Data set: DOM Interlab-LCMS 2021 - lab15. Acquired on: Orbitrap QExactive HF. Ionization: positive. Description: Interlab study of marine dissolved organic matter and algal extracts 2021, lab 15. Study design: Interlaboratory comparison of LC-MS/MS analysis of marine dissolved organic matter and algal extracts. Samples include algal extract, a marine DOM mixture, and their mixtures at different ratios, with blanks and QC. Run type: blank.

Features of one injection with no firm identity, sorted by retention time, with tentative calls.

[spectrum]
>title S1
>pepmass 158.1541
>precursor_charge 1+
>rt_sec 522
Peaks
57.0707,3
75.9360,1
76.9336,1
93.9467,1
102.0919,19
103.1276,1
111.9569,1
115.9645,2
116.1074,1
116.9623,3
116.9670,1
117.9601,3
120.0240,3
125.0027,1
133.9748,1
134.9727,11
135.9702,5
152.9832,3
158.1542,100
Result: C9H20NO+; most likely C9H19NO as [M+H]+. No structure assigned.

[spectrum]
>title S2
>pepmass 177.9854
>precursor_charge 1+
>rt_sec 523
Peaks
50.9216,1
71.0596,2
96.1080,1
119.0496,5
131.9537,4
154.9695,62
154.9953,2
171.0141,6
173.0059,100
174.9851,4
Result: Reads as inorganic or metal-containing ion.

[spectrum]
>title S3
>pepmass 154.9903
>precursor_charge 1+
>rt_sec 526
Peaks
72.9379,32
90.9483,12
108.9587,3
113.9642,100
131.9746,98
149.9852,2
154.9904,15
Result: Reads as inorganic or metal-containing ion.

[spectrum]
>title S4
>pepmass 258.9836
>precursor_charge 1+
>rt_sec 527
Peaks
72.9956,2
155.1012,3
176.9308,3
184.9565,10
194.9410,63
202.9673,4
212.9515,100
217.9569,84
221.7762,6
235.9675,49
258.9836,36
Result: Reads as inorganic or metal-containing ion.

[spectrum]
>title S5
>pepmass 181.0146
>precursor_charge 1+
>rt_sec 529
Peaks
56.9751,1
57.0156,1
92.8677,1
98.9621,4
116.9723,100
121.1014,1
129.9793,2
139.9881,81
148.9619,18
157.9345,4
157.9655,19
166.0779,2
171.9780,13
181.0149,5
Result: Reads as inorganic or metal-containing ion.

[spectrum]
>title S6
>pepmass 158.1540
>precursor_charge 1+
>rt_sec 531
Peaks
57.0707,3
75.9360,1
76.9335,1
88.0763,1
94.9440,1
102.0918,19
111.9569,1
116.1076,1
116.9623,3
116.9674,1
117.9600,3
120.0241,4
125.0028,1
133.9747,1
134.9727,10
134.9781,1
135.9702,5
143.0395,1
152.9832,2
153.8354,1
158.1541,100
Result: C9H20NO+; most likely C9H19NO as [M+H]+. No structure assigned.

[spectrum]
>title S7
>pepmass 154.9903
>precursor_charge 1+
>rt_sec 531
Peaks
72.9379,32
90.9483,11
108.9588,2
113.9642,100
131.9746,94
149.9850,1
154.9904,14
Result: Reads as inorganic or metal-containing ion.

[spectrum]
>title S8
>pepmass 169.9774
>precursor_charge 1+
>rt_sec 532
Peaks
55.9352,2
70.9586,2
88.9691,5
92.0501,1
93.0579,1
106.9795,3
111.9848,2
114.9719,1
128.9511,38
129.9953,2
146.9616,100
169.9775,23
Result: Reads as inorganic or metal-containing ion.

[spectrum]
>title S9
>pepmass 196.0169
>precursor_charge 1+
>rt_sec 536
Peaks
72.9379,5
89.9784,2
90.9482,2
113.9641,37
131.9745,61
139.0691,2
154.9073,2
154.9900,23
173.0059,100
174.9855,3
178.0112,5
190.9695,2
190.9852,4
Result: Reads as inorganic or metal-containing ion. A better scan would help confirm this.

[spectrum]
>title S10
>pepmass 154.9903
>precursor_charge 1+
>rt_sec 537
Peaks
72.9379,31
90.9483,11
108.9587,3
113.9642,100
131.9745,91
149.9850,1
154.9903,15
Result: Reads as inorganic or metal-containing ion.

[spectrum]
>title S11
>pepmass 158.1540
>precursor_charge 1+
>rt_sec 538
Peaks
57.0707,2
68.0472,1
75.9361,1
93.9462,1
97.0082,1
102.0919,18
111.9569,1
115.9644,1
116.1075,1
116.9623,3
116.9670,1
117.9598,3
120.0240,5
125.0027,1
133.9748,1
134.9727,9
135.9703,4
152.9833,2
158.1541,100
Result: C9H20NO+; most likely C9H19NO as [M+H]+. No structure assigned.

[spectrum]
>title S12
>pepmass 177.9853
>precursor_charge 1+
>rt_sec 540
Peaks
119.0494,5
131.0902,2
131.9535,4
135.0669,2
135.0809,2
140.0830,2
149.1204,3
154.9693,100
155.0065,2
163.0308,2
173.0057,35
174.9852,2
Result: Reads as inorganic or metal-containing ion.

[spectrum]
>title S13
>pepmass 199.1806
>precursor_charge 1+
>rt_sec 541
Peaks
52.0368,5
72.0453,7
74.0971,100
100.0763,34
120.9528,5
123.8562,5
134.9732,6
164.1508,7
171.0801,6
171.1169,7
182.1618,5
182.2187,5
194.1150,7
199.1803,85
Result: C11H23N2O+; most likely C11H22N2O as [M+H]+. No structure assigned. Class: Organic carbonic acids and derivatives. A better scan would help confirm this.
Peak formulas, by exact mass: m/z 72.0453 C3H6NO+; m/z 74.0971 C4H12N+; m/z 100.0763 C5H10NO+; m/z 199.1803 C11H23N2O+ (precursor)
Structure candidates for C11H22N2O [M+H]+, most likely first: 3-cyclohexyl-1,1-diethylurea, CCN(CC)C(=O)NC1CCCCC1: 0.41; not listed: 0.59

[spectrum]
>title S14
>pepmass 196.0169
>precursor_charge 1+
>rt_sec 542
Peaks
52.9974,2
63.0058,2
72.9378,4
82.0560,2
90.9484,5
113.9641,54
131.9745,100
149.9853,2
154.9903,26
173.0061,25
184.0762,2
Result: Reads as inorganic or metal-containing ion.

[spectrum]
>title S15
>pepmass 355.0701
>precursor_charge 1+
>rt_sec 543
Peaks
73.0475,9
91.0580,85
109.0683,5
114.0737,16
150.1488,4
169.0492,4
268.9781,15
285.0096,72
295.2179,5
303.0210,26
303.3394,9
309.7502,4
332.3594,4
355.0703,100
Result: Reads as siloxane background ion.

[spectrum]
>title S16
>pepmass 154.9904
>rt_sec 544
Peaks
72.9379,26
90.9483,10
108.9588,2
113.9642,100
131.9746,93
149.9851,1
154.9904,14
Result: Reads as inorganic or metal-containing ion.
